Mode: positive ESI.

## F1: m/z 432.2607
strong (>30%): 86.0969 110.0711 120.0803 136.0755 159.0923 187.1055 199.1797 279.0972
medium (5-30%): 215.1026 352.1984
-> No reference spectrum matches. No confident formula. Low-mass fragments fit 136.0755 C8H10NO+, 110.0711 C5H8N3+. Commonly read as 136.0755 (tyrosine immonium), 110.0711 (histidine immonium), though other structures fit. Retention time: 3.5 min.

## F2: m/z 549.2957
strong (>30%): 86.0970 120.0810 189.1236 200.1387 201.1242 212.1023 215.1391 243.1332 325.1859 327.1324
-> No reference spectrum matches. No confident formula. Retention time: 3.5 min.

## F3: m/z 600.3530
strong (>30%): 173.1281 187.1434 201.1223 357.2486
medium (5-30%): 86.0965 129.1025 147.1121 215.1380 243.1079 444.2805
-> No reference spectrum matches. No confident formula. Low-mass fragments fit 173.1281 C8H17N2O2+, 147.1121 C6H15N2O2+, 86.0965 C5H12N+. Commonly read as 86.0965 (leucine or isoleucine immonium), though other structures fit. Retention time: 3.5 min.

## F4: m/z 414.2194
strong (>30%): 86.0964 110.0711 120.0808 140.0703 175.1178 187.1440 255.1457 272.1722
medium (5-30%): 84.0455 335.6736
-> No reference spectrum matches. No confident formula. Low-mass fragments fit 140.0703 C7H10NO2+, 110.0711 C5H8N3+, 86.0964 C5H12N+. Commonly read as 110.0711 (histidine immonium), 86.0964 (leucine or isoleucine immonium), though other structures fit. Retention time: 3.3 min.

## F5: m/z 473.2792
strong (>30%): 86.0967 [C5H12N+] 120.0810 143.1181 [C7H15N2O+] 215.1368 229.1540 [C11H21N2O3+]
medium (5-30%): 70.0661 110.0704 [C5H8N3+] 129.1017 201.1240 217.1354 [C10H21N2OS+]
-> Ion C22H41N4O5S+, likely [M+H]+ of C22H40N4O5S; structure open. A better scan would help confirm this. (p = 0.81). Retention time: 3.6 min.

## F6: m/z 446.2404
strong (>30%): 86.0966 [C5H12N+] 120.0806 132.0798 [C9H10N+] 136.0752 [C8H10NO+] 159.0917 [C10H11N2+] 169.1331 [C9H17N2O+] 187.0867 [C11H11N2O+] 217.1360 229.1536 [C11H21N2O3+] 230.1283 [C13H16N3O+]
-> Ion C22H32N5O5+, likely [M+H]+ of C22H31N5O5; structure open. A better scan would help confirm this. (p = 0.89). Retention time: 3.3 min.
Structure candidates for C22H31N5O5 [M+H]+, most likely first: CC(N)C(=O)NC(Cc1c[nH]c2ccccc12)C(=O)NC(C)C(=O)NC(C(=O)O)C(C)C (in silico), p=17%; none of these, p=83%

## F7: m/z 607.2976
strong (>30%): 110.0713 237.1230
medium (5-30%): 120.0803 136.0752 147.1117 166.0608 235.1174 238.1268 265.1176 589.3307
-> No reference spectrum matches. No confident formula. Low-mass fragments fit 136.0752 C8H10NO+, 110.0713 C5H8N3+. Commonly read as 136.0752 (tyrosine immonium), 110.0713 (histidine immonium), though other structures fit. Retention time: 3.4 min.

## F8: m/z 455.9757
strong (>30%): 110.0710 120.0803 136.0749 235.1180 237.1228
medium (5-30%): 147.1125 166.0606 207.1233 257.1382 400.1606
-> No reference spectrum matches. No confident formula. Low-mass fragments fit 147.1125 C6H15N2O2+, 110.0710 C5H8N3+. Commonly read as 110.0710 (histidine immonium), though other structures fit. Retention time: 3.4 min.

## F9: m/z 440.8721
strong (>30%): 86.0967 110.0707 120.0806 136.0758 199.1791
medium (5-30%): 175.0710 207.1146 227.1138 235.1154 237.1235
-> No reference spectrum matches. No confident formula. Low-mass fragments fit 136.0758 C8H10NO+, 110.0707 C5H8N3+, 86.0967 C5H12N+. Commonly read as 136.0758 (tyrosine immonium), 110.0707 (histidine immonium), 86.0967 (leucine or isoleucine immonium), though other structures fit. Retention time: 3.6 min.

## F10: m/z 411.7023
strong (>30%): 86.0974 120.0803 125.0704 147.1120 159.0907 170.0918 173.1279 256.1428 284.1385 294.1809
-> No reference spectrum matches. No confident formula. Low-mass fragments fit 173.1279 C8H17N2O2+, 170.0918 C7H12N3O2+, 159.0907 C10H11N2+, 147.1120 C6H15N2O2+, 125.0704 C6H9N2O+. Commonly read as 159.0907 (tryptophan immonium), though other structures fit. Retention time: 3.6 min.

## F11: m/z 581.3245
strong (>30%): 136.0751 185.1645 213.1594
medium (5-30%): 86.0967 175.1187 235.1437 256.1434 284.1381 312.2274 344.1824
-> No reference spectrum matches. No confident formula. Low-mass fragments fit 136.0751 C8H10NO+, 86.0967 C5H12N+. Commonly read as 136.0751 (tyrosine immonium), 86.0967 (leucine or isoleucine immonium), though other structures fit. Retention time: 3.6 min.

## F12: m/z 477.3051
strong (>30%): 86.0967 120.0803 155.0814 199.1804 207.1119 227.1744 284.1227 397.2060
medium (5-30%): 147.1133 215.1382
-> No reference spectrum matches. No confident formula. Low-mass fragments fit 155.0814 C7H11N2O2+, 86.0967 C5H12N+. Commonly read as 86.0967 (leucine or isoleucine immonium), though other structures fit. Retention time: 3.6 min.

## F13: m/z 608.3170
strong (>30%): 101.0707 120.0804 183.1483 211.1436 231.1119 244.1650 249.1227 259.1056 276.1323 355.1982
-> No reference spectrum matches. Tentative formulas, best first: C30H46N3O10+, score 0.19. Low-mass fragments fit 101.0707 C4H9N2O+. Retention time: 3.3 min.

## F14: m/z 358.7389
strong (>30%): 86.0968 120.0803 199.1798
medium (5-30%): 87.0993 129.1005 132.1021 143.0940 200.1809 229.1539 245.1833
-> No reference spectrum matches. No confident formula. Low-mass fragments fit 132.1021 C6H14NO2+, 86.0968 C5H12N+. Commonly read as 86.0968 (leucine or isoleucine immonium), though other structures fit. Retention time: 3.6 min.

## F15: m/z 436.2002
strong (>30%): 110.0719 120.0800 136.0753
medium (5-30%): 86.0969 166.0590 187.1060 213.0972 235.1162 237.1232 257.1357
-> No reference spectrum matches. No confident formula. Low-mass fragments fit 136.0753 C8H10NO+. Commonly read as 136.0753 (tyrosine immonium), though other structures fit. Retention time: 3.4 min.

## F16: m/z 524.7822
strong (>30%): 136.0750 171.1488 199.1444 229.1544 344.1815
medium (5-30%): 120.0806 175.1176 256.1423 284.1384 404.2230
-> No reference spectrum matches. No confident formula. Low-mass fragments fit 171.1488 C9H19N2O+. Retention time: 3.3 min.

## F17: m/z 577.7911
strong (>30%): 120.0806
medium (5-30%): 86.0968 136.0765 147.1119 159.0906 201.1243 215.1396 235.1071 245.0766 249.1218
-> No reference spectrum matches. No confident formula. Low-mass fragments fit 147.1119 C6H15N2O2+, 86.0968 C5H12N+. Commonly read as 86.0968 (leucine or isoleucine immonium), though other structures fit. Retention time: 3.6 min.

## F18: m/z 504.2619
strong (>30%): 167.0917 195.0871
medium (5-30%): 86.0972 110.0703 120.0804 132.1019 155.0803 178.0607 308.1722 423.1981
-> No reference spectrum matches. No confident formula. Low-mass fragments fit 132.1019 C6H14NO2+, 110.0703 C5H8N3+. Commonly read as 110.0703 (histidine immonium), though other structures fit. Retention time: 3.5 min.

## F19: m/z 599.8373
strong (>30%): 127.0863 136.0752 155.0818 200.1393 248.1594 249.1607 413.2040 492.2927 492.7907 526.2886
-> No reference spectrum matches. No confident formula. Low-mass fragments fit 136.0752 C8H10NO+, 127.0863 C6H11N2O+. Commonly read as 136.0752 (tyrosine immonium), though other structures fit. Retention time: 3.3 min.

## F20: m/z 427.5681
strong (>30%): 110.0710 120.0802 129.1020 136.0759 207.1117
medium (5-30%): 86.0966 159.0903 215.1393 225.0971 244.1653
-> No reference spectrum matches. No confident formula. Low-mass fragments fit 136.0759 C8H10NO+, 110.0710 C5H8N3+, 86.0966 C5H12N+. Commonly read as 136.0759 (tyrosine immonium), 110.0710 (histidine immonium), 86.0966 (leucine or isoleucine immonium), though other structures fit. Retention time: 3.6 min.

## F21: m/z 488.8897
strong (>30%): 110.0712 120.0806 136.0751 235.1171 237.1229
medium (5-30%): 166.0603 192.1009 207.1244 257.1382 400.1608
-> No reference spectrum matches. No confident formula. Low-mass fragments fit 136.0751 C8H10NO+, 110.0712 C5H8N3+. Commonly read as 136.0751 (tyrosine immonium), 110.0712 (histidine immonium), though other structures fit. Retention time: 3.4 min.

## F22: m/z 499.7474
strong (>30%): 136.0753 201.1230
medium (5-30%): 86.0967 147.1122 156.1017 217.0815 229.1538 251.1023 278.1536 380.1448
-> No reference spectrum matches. No confident formula. Low-mass fragments fit 156.1017 C8H14NO2+, 147.1122 C6H15N2O2+, 136.0753 C8H10NO+, 86.0967 C5H12N+. Commonly read as 136.0753 (tyrosine immonium), 86.0967 (leucine or isoleucine immonium), though other structures fit. Retention time: 3.6 min.

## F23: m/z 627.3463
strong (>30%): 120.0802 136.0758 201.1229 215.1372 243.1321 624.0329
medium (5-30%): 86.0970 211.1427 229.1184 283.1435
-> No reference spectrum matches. No confident formula. Low-mass fragments fit 136.0758 C8H10NO+. Commonly read as 136.0758 (tyrosine immonium), though other structures fit. Retention time: 3.3 min.

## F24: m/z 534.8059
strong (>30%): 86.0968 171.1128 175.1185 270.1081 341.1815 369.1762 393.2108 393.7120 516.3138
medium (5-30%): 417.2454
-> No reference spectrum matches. No confident formula. Low-mass fragments fit 171.1128 C8H15N2O2+, 86.0968 C5H12N+. Commonly read as 86.0968 (leucine or isoleucine immonium), though other structures fit. Retention time: 3.5 min.

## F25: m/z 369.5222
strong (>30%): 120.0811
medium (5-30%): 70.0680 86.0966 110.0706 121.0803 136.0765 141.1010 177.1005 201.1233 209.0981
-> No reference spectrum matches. No confident formula. Low-mass fragments fit 110.0706 C5H8N3+, 86.0966 C5H12N+. Commonly read as 110.0706 (histidine immonium), 86.0966 (leucine or isoleucine immonium), though other structures fit. Retention time: 3.5 min.

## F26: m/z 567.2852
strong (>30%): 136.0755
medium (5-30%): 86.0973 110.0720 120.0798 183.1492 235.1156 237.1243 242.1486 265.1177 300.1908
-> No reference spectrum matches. No confident formula. Low-mass fragments fit 136.0755 C8H10NO+. Commonly read as 136.0755 (tyrosine immonium), though other structures fit. Retention time: 3.6 min.

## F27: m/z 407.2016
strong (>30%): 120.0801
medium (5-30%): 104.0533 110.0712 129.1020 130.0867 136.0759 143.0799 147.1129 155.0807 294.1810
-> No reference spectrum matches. No confident formula. Low-mass fragments fit 147.1129 C6H15N2O2+, 136.0759 C8H10NO+, 110.0712 C5H8N3+. Retention time: 3.5 min.

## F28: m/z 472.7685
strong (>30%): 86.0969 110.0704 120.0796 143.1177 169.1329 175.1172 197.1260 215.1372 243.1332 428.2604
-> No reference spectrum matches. No confident formula. Low-mass fragments fit 169.1329 C9H17N2O+, 143.1177 C7H15N2O+, 110.0704 C5H8N3+. Commonly read as 110.0704 (histidine immonium), though other structures fit. Retention time: 3.4 min.

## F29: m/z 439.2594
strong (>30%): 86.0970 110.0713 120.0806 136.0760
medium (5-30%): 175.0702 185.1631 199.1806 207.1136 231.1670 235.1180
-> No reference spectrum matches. No confident formula. Low-mass fragments fit 136.0760 C8H10NO+, 110.0713 C5H8N3+. Commonly read as 136.0760 (tyrosine immonium), 110.0713 (histidine immonium), though other structures fit. Retention time: 3.6 min.

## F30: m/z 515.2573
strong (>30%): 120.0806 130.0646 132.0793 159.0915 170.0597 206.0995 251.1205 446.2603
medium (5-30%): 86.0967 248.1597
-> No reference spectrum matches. Tentative formulas, best first: C28H39N2O5S+, score 0.49. Low-mass fragments fit 159.0915 C10H11N2+, 130.0646 C9H8N+, 86.0967 C5H12N+. Commonly read as 159.0915 (tryptophan immonium), 130.0646 (indole methylene), 86.0967 (leucine or isoleucine immonium), though other structures fit. Retention time: 3.4 min.

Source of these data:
Sample origin: Mus musculus
Acquired on: impact
Preparation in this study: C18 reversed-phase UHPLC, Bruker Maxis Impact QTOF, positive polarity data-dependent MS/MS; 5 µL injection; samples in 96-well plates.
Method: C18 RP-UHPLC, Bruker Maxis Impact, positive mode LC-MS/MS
